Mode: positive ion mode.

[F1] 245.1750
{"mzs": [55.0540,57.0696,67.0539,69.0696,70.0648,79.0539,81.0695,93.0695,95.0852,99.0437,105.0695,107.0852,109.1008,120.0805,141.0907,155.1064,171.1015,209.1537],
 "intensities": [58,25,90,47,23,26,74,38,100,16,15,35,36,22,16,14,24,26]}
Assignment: Losses from the precursor: 2 H2O to 209.1537. Fragments with one fitting formula: 171.1015 C9H15O3+, 155.1064 C9H15O2+, 141.0907 C8H13O2+, 120.0805 C8H10N+, 109.1008 C8H13+, 99.0437 C5H7O2+, 95.0852 C7H11+, 81.0695 C6H9+, 70.0648 C4H8N+, 69.0696 C5H9+, 67.0539 C5H7+, 57.0696 C4H9+, 55.0540 C4H7+. Commonly read as 120.0805 (phenylalanine immonium), 70.0648 (proline immonium), though other structures fit. RT 451 s.

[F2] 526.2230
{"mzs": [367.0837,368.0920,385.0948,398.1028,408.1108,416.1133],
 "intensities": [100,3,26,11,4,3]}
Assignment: Formula candidates: C24H36N3O8S+ (96% of fragment height). RT 454 s.

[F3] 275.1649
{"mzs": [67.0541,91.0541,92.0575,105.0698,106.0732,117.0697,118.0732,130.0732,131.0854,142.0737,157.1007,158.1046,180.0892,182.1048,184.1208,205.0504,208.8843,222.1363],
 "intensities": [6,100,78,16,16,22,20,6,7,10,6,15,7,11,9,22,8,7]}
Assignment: Ion formula probably C17H23O3+. Some main peaks are unassigned, so the spectrum may be mixed. RT 480 s.

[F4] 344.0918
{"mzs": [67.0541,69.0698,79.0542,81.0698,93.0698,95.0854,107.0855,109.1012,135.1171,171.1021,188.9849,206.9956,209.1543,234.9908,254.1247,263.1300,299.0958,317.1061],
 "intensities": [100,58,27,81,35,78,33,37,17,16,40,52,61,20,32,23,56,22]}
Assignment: Formula candidates: C13H18N3O6S+ (72% of fragment height). Fragments with one fitting formula: 171.1021 C9H15O3+, 135.1171 C10H15+, 109.1012 C8H13+, 107.0855 C8H11+, 95.0854 C7H11+, 93.0698 C7H9+, 81.0698 C6H9+, 79.0542 C6H7+, 69.0698 C5H9+, 67.0541 C5H7+. RT 460 s.

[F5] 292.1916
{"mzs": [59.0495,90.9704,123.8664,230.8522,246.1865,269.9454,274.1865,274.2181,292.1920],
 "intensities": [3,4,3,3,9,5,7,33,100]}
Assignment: Composition C17H26NO3+; not identified further. A better scan would help confirm this. RT 469 s.

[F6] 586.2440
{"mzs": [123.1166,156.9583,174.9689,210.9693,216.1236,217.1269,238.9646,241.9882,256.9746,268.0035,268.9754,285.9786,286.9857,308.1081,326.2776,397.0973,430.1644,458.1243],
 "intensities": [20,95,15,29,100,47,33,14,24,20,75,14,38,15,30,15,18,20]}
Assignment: Fragments with one fitting formula: 123.1166 C9H15+. RT 475 s.

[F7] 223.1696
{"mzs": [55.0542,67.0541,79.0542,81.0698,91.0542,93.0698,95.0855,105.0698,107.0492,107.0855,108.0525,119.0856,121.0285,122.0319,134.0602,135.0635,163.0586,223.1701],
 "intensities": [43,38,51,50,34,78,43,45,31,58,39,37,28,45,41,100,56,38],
 "ion": ["C4H7+","C5H7+","C6H7+","C6H9+","C7H7+","C7H9+","C7H11+","C8H9+","C7H7O+","C8H11+","","C9H11+","","","","","","C14H23O2+ (precursor)"]}
Assignment: Composition C14H23O2+; not identified further. Confidence 0.99. RT 483 s.

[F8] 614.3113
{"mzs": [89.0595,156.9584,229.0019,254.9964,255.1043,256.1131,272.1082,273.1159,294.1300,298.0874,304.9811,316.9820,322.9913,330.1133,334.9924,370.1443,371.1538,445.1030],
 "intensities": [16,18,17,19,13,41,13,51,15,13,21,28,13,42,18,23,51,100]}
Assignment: Fragments with one fitting formula: 89.0595 C4H9O2+. Commonly read as 89.0595 (polyethylene glycol unit), though other structures fit. RT 465 s.

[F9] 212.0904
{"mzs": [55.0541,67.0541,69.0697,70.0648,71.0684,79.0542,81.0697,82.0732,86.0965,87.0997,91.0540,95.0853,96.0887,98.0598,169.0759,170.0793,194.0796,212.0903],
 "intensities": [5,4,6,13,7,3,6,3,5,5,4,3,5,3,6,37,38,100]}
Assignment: Composition C13H11N2O+; not identified further. What was isolated is the M+1 isotope of that ion. RT 466 s.

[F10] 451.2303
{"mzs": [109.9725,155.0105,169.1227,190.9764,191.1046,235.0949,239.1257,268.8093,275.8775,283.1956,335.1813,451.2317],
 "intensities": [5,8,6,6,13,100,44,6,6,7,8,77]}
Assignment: Likely formula C22H36O8 ([M+Na]+, ion C22H36NaO8+). RT 478 s.

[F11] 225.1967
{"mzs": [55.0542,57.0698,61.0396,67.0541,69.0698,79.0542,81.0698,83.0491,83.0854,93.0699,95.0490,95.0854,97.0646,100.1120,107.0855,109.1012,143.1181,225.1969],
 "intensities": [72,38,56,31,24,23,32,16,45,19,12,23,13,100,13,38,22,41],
 "ion": ["C4H7+","C4H9+","","C5H7+","C5H9+","C6H7+","C6H9+","C5H7O+","C6H11+","C7H9+","C6H7O+","C7H11+","C6H9O+","C6H14N+","C8H11+","C8H13+","C7H15N2O+","C13H25N2O+ (precursor)"]}
Assignment: [M+H]+ of C13H24N2O; a weak lead is Dicyclohexylurea, O=C(NC1CCCCC1)NC1CCCCC1 or something close to it. Confidence 0.62. RT 485 s.
Chance of each structure for C13H24N2O [M+H]+: Dicyclohexylurea, O=C(NC1CCCCC1)NC1CCCCC1 (26%); something else (74%)

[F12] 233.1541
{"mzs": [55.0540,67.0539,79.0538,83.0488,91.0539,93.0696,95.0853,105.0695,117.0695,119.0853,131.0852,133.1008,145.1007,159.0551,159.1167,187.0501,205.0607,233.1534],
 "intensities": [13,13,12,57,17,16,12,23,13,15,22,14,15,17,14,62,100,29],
 "ion": ["C4H7+","C5H7+","C6H7+","C5H7O+","C7H7+","C7H9+","C7H11+","C8H9+","C9H9+","C9H11+","C10H11+","C10H13+","C11H13+","","C12H15+","","","C15H21O2+ (precursor)"]}
Assignment: Composition C15H21O2+; not identified further. Confidence 1.00. RT 479 s.

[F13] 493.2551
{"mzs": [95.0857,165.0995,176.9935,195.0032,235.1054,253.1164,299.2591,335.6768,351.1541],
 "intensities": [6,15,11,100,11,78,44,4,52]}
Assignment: Composition C21H43NaO9P+; not identified further. A better scan would help confirm this. RT 485 s.

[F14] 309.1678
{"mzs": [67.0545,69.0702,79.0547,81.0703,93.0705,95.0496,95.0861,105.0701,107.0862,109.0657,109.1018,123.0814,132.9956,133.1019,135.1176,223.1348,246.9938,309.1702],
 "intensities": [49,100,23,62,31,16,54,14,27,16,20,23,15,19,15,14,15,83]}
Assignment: Formula candidates: C15H26NaO5+ (58% of fragment height). Fragments with one fitting formula: 105.0701 C8H9+, 95.0861 C7H11+, 95.0496 C6H7O+, 93.0705 C7H9+, 81.0703 C6H9+, 79.0547 C6H7+, 69.0702 C5H9+, 67.0545 C5H7+. RT 475 s.

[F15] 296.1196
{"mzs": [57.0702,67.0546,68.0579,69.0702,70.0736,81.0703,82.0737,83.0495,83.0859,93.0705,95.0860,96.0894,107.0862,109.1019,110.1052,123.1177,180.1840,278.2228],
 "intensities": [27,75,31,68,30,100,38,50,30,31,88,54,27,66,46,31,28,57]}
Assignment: Fragments with one fitting formula: 95.0860 C7H11+, 83.0859 C6H11+, 83.0495 C5H7O+, 81.0703 C6H9+, 69.0702 C5H9+, 67.0546 C5H7+, 57.0702 C4H9+. RT 476 s.

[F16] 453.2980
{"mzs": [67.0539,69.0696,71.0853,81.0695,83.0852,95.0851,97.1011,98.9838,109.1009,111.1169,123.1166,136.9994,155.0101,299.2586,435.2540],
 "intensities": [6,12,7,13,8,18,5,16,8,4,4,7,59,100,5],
 "ion": ["C5H7+","C5H9+","C5H11+","C6H9+","C6H11+","C7H11+","C7H13+","H4O4P+","C8H13+","","","C3H6O4P+","C3H8O5P+","C18H35O3+",""]}
Assignment: Probably LPA 19:0, C22H45O7P, as [M+H]+. Confidence 0.76. RT 485 s.

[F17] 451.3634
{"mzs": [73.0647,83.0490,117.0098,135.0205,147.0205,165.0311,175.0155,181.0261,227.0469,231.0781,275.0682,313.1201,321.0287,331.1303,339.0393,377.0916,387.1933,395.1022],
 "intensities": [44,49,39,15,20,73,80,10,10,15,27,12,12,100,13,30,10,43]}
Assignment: Fragments with one fitting formula: 83.0490 C5H7O+, 73.0647 C4H9O+. RT 484 s.

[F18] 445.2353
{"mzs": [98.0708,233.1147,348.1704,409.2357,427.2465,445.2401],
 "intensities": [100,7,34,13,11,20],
 "ion": ["C4H8N3+","C10H13N6O+","C21H22N3O2+","","",""]}
Assignment: Ion formula probably C25H29N6O2+. Confidence 0.63. RT 467 s.

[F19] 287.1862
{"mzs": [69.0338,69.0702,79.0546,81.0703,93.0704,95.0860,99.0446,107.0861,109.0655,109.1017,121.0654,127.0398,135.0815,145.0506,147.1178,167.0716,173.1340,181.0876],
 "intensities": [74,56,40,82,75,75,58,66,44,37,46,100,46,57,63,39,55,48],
 "ion": ["C4H5O+","C5H9+","C6H7+","C6H9+","C7H9+","C7H11+","C5H7O2+","C8H11+","C7H9O+","C8H13+","C8H9O+","C6H7O3+","","","","","",""]}
Assignment: Ion formula probably C15H27O5+. Confidence 0.77. RT 487 s.

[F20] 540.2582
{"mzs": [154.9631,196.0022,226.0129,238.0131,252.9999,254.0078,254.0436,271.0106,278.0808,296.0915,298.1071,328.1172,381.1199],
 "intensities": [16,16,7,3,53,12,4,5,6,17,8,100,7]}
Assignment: Formula candidates: C30H38NO8+ (91% of fragment height). RT 461 s.

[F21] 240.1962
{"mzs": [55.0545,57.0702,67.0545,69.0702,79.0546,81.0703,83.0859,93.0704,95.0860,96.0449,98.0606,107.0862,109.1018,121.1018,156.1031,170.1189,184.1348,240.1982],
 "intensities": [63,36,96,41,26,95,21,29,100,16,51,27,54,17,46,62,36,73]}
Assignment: Formula candidates: C14H26NO2+ (58% of fragment height). Top candidate: [M+H]+ of C14H25NO2. Under C14H26NO2+: peaks explained: 121.1018 C9H13+, 109.1018 C8H13+, 107.0862 C8H11+, 98.0606 C5H8NO+, 96.0449 C5H6NO+, 95.0860 C7H11+, 93.0704 C7H9+, 83.0859 C6H11+, 81.0703 C6H9+, 79.0546 C6H7+, 69.0702 C5H9+, 67.0545 C5H7+, 57.0702 C4H9+, 55.0545 C4H7+. RT 487 s.

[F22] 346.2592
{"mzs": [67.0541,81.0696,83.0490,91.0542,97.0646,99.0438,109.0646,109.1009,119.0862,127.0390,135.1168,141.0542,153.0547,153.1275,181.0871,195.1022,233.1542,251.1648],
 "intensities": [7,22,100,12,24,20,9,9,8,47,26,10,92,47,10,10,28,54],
 "ion": ["C5H7+","C6H9+","C5H7O+","C7H7+","C6H9O+","C5H7O2+","C7H9O+","C8H13+","C9H11+","C6H7O3+","C10H15+","C7H9O3+","C8H9O3+","C10H17O+","","","C15H21O2+","C15H23O3+"]}
Assignment: Ion formula probably C18H36NO5+. Confidence 0.60. RT 481 s.

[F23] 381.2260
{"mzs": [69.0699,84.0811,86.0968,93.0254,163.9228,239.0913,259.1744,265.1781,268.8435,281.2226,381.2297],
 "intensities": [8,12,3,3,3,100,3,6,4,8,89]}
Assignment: Fragments with one fitting formula: 84.0811 C5H10N+, 69.0699 C5H9+. RT 475 s.

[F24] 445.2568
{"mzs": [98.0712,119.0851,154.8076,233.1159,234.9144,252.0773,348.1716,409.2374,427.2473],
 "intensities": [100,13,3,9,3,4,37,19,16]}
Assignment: Formula candidates: C22H33N6O4+ (68% of fragment height). Fragments with one fitting formula: 119.0851 C9H11+, 98.0712 C4H8N3+. RT 468 s.

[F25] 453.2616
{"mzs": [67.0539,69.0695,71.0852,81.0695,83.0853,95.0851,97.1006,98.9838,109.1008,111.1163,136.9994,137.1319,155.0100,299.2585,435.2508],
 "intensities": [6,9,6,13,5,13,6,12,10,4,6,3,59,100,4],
 "ion": ["C5H7+","C5H9+","C5H11+","C6H9+","C6H11+","C7H11+","C7H13+","H4O4P+","C8H13+","","C3H6O4P+","","C3H8O5P+","C18H35O3+",""]}
Assignment: Ion formula probably C21H42O8P+. Class: Glycerophospholipids. Confidence 0.70. RT 459 s.

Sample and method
Organism or sample type: Streptomyces coelicolor
Instrument: Orbitrap ID-X
Preparation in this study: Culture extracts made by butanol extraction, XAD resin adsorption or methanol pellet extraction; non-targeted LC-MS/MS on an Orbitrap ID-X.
Sample: method: Orbitrap ID-X LC-MS/MS; extract: ethyl acetate
Dataset: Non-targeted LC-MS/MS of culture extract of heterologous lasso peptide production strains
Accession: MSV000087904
